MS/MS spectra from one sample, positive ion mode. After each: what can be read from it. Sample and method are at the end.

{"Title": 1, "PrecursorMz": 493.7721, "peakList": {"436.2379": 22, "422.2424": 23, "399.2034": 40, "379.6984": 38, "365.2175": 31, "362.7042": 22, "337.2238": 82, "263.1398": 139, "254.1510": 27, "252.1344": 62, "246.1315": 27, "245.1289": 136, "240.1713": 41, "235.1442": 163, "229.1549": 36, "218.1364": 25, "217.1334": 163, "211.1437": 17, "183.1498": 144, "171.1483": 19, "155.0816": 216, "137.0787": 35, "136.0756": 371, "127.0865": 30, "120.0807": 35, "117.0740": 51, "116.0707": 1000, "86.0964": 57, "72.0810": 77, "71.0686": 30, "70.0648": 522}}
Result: Low-mass fragments fit 155.0816 C7H11N2O2+, 136.0756 C8H10NO+, 116.0707 C5H10NO2+, 86.0964 C5H12N+, 72.0810 C4H10N+, 70.0648 C4H8N+. It comes off at 7.9 min.

{"Title": 2, "PrecursorMz": 220.1124, "peakList": {"220.1122": [1000, "precursor"], "218.0959": 37, "204.0838": 44, "143.0729": [378, "C10H9N+•"], "142.0654": [108, "C10H8N+ (*N=C1CC=Cc2ccccc21)"], "128.0621": [386, "C10H8+•"], "115.0543": [246, "C9H7+ loss of C7H7N"], "93.0568": [57, "C6H7N+•"], "92.0491": [372, "C6H6N+ loss of C10H8"]}}
Result: Likely N-phenyl-2H-naphthalen-1-imine, C1=Cc2ccccc2C(=Nc2ccccc2)C1 (C16H13N, [M+H]+). Likely class: Naphthalenes. It comes off at 12.9 min.
Ranked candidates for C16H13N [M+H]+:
- N-phenyl-2H-naphthalen-1-imine, C1=Cc2ccccc2C(=Nc2ccccc2)C1, p=72%
- N-phenyl-1H-naphthalen-2-imine, C1=Cc2ccccc2CC1=Nc1ccccc1, p=6%
- not listed, p=22%

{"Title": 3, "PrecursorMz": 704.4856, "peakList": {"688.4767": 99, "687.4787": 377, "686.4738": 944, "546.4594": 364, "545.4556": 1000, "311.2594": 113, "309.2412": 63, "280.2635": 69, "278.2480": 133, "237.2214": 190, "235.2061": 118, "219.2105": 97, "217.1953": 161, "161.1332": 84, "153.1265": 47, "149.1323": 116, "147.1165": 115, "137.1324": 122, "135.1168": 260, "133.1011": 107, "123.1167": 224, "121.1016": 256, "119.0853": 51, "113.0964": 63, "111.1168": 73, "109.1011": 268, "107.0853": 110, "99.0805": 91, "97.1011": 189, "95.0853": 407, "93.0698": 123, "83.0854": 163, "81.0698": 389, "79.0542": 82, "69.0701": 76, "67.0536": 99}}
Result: Precursor loses H2O to 686.4738. Candidate ion formulas, none certain: C39H66N3O8+ (94% of fragment height). The first would be C39H65N3O8 as [M+H]+. Under C39H66N3O8+: peaks explained: 686.4738 C39H64N3O7+, 545.4556 C35H61O4+, 311.2594 C19H35O3+, 280.2635 C18H34NO+, 278.2480 C18H32NO+, 237.2214 C16H29O+, 235.2061 C16H27O+, 219.2105 C16H27+, 217.1953 C16H25+, 161.1332 C12H17+, 149.1323 C11H17+, 147.1165 C11H15+, 137.1324 C10H17+, 135.1168 C10H15+, 133.1011 C10H13+, 123.1167 C9H15+, 121.1016 C9H13+, 119.0853 C9H11+, 113.0964 C7H13O+, 111.1168 C8H15+, 109.1011 C8H13+, 107.0853 C8H11+, 99.0805 C6H11O+, 97.1011 C7H13+, 95.0853 C7H11+, 93.0698 C7H9+, 83.0854 C6H11+, 81.0698 C6H9+, 79.0542 C6H7+, 69.0701 C5H9+, 67.0536 C5H7+. It comes off at 16.7 min.

{"Title": 4, "PrecursorMz": 283.2640, "peakList": {"265.2536": [627, "C18H33O+ loss of H2O"], "247.2419": [956, "C18H31+ loss of 2 H2O"], "163.1487": 464, "153.1277": [332, "C10H17O+ loss of C8H18O"], "149.1319": [518, "C11H17+ loss of C7H18O2"], "139.1115": [414, "C9H15O+ loss of C9H20O"], "135.1176": [668, "C10H15+ loss of C8H20O2"], "125.0967": [440, "C8H13O+ loss of C10H22O"], "121.1018": [758, "C9H13+ loss of C9H22O2"], "111.1161": [380, "C8H15+ loss of C10H20O2"], "111.0810": [346, "C7H11O+ loss of C11H24O"], "107.0857": [513, "C8H11+ loss of C10H24O2"], "102.0909": 644, "97.1009": [760, "C7H13+ loss of C11H22O2"], "97.0652": [456, "C6H9O+ loss of C12H26O"], "95.0853": [984, "C7H11+ loss of C11H24O2"], "93.0703": [858, "C7H9+ loss of C11H26O2"], "88.0759": 867, "85.1019": [385, "C6H13+ loss of C12H22O2"], "83.0855": [1000, "C6H11+"], "81.0692": [695, "C6H9+"], "79.0535": [341, "C6H7+"], "69.0698": [651, "C5H9+"]}}
Result: Ion C18H35O2+, likely [M+H]+ of C18H34O2; structure open. Likely class: Fatty Acyls. It comes off at 17.1 min.

{"Title": 5, "PrecursorMz": 691.4569, "peakList": {"551.5032": [49, "C35H67O4+ loss of CHO6P"], "550.4921": 36, "549.4880": [91, "C35H65O4+ loss of CH3O6P"], "522.4594": 94, "521.4567": [1000, "C33H61O4+ loss of C3H7O6P"], "520.4429": 177, "519.4409": [492, "C33H59O4+ loss of C3H9O6P"], "311.2584": [109, "C19H35O3+"], "285.2424": [69, "C17H33O3+"], "283.2276": [61, "C17H31O3+"], "281.2686": 48, "280.2648": 59, "237.2225": 106, "219.2110": [45, "C16H27+"], "211.2058": [74, "C14H27O+"], "195.0025": 37, "191.1792": [43, "C14H23+"], "149.1330": [64, "C11H17+"], "137.1327": [73, "C10H17+"], "135.1169": [173, "C10H15+"], "125.0962": [48, "C8H13O+"], "123.1169": [112, "C9H15+"], "121.1015": [198, "C9H13+"], "111.1175": [96, "C8H15+"], "109.1013": [215, "C8H13+"], "107.0859": [49, "C8H11+"], "97.1015": [157, "C7H13+"], "95.0857": [296, "C7H11+"], "93.0702": [59, "C7H9+"], "85.1015": [104, "C6H13+"], "83.0856": [196, "C6H11+"], "81.0699": [201, "C6H9+"], "79.0545": 39, "71.0858": 39, "69.0697": [50, "C5H9+"], "67.0545": 35}}
Result: Ion C36H68O10P+, likely [M+H]+ of C36H67O10P; structure open. Likely class: Glycerophospholipids. It comes off at 17.8 min.

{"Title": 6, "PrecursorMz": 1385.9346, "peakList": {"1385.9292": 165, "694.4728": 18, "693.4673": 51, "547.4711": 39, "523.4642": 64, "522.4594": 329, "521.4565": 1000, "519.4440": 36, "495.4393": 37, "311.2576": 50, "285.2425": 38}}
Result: Composition C72H139O20P2+; not identified further. This ion alone may not settle the call. Some main peaks are unassigned, so the spectrum may be mixed. It comes off at 17.9 min.

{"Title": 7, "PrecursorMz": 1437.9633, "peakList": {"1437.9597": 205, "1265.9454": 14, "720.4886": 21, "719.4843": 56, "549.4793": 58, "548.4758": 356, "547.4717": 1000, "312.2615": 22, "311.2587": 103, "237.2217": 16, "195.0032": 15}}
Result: Ion formula probably C76H143O20P2+. This ion alone may not settle the call. Some main peaks are unassigned, so the spectrum may be mixed. It comes off at 17.9 min.

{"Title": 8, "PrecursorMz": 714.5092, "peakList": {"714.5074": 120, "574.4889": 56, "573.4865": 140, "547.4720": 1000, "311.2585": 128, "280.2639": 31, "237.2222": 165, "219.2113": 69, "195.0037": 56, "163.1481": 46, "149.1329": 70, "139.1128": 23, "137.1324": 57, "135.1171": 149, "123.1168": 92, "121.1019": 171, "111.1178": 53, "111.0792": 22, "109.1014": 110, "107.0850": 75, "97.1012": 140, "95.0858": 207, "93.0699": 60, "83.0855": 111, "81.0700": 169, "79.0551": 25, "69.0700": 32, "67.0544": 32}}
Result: Candidate ion formulas, none certain: C39H73NO8P+ (93% of fragment height); C46H68NO5+ (90% of fragment height). The first would be C39H72NO8P as [M+H]+. Under C39H73NO8P+: main product ions: 573.4865 C37H65O4+, 547.4720 C35H63O4+, 311.2585 C19H35O3+, 237.2222 C16H29O+, 219.2113 C16H27+, 163.1481 C12H19+, 149.1329 C11H17+, 137.1324 C10H17+, 135.1171 C10H15+, 123.1168 C9H15+, 121.1019 C9H13+, 111.1178 C8H15+, 109.1014 C8H13+, 107.0850 C8H11+, 97.1012 C7H13+, 95.0858 C7H11+, 93.0699 C7H9+, 83.0855 C6H11+, 81.0700 C6H9+. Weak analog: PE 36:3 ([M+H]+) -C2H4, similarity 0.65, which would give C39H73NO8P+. It comes off at 18.0 min.

{"Title": 9, "PrecursorMz": 719.4855, "peakList": {"577.5169": 14, "549.4791": 68, "548.4755": 364, "547.4719": [1000, "C35H63O4+ loss of C3H9O6P"], "312.2631": 27, "311.2588": [172, "C19H35O3+"], "238.2249": 26, "237.2219": [150, "C16H29O+"], "220.2144": 12, "219.2113": [73, "C16H27+"], "177.1649": 12, "163.1482": 26, "153.1274": 26, "151.1479": 19, "149.1330": [73, "C11H17+"], "137.1325": [64, "C10H17+"], "136.1202": 15, "135.1171": [163, "C10H15+"], "125.1335": 15, "123.1170": [80, "C9H15+"], "122.1041": 17, "121.1014": [179, "C9H13+"], "111.1169": [60, "C8H15+"], "111.0804": 18, "109.1016": [88, "C8H13+"], "107.0857": [51, "C8H11+"], "97.1012": [128, "C7H13+"], "96.0893": 13, "95.0855": [165, "C7H11+"], "93.0700": [53, "C7H9+"], "83.0856": [129, "C6H11+"], "82.0728": 11, "81.0699": [143, "C6H9+"], "79.0543": 22, "69.0698": [46, "C5H9+"], "67.0543": 27}}
Result: Ion formula probably C38H72O10P+. It comes off at 18.1 min.

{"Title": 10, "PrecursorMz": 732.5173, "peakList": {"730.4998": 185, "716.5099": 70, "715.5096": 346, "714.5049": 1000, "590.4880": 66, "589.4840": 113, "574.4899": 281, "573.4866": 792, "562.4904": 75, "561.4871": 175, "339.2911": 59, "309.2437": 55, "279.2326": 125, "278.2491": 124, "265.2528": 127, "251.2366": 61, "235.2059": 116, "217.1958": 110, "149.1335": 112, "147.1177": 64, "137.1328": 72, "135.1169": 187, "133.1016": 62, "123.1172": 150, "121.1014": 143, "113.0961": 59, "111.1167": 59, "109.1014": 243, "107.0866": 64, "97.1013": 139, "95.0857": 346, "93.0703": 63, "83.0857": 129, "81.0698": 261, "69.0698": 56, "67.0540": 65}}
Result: Precursor loses H2O to 714.5049. Low-mass fragments fit 137.1328 C10H17+, 135.1169 C10H15+, 133.1016 C10H13+, 123.1172 C9H15+, 121.1014 C9H13+, 113.0961 C7H13O+, 111.1167 C8H15+, 109.1014 C8H13+, 97.1013 C7H13+, 95.0857 C7H11+, 93.0703 C7H9+, 83.0857 C6H11+, 81.0698 C6H9+, 69.0698 C5H9+, 67.0540 C5H7+. It comes off at 18.5 min.

{"Title": 11, "PrecursorMz": 743.4852, "peakList": {"743.4814": [552, "precursor"], "195.0027": [1000, "C3H9NaO6P+"], "95.0852": [53, "C7H11+"]}}
Result: Ion C38H73NaO10P+, likely [M+Na]+ of C38H73O10P; structure open. Likely class: Glycerophospholipids. It comes off at 18.6 min.

{"Title": 12, "PrecursorMz": 769.4991, "peakList": {"769.4980": [419, "precursor"], "196.0057": 46, "195.0034": [1000, "C3H9NaO6P+"], "121.1013": [46, "C9H13+"], "109.1016": [46, "C8H13+"], "97.1007": [43, "C7H13+"], "95.0853": 39}}
Result: Ion formula probably C40H75NaO10P+. It comes off at 19.8 min.

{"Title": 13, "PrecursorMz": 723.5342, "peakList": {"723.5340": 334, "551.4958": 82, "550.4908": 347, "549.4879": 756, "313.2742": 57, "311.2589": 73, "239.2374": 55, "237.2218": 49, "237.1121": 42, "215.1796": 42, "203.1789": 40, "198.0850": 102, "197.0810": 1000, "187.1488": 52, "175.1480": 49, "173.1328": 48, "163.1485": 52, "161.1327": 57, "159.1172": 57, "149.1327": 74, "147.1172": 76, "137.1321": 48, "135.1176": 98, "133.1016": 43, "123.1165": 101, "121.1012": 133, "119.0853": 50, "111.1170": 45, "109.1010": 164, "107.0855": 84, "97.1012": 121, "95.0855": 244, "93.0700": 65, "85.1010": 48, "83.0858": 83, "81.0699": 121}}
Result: Low-mass fragments fit 163.1485 C12H19+, 161.1327 C12H17+, 159.1172 C12H15+, 149.1327 C11H17+, 147.1172 C11H15+, 135.1176 C10H15+, 123.1165 C9H15+, 121.1012 C9H13+, 109.1010 C8H13+, 107.0855 C8H11+, 97.1012 C7H13+, 95.0855 C7H11+, 93.0700 C7H9+, 83.0858 C6H11+, 81.0699 C6H9+. It comes off at 20.5 min.

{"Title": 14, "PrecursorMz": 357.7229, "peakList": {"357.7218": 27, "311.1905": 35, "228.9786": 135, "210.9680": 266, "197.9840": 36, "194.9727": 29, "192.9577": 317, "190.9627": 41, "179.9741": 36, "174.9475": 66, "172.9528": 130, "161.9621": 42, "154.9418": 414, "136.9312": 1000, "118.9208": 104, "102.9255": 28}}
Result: Reads as inorganic or metal-containing ion. It comes off at 23.8 min.

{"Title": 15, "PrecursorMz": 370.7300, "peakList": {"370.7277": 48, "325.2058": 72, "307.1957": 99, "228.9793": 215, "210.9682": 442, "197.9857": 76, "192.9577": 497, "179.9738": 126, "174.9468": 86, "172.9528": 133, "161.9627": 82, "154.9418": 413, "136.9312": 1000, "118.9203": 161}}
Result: Reads as inorganic or metal-containing ion. It comes off at 23.8 min.

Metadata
Organism or sample type: Pseudoalteromonas
Instrument: impact II
Preparation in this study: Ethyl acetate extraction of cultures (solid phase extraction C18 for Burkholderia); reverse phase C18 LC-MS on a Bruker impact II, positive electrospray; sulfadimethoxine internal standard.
This injection: extract: dried (lyophilized) material; material: bacterial culture from coral isolate
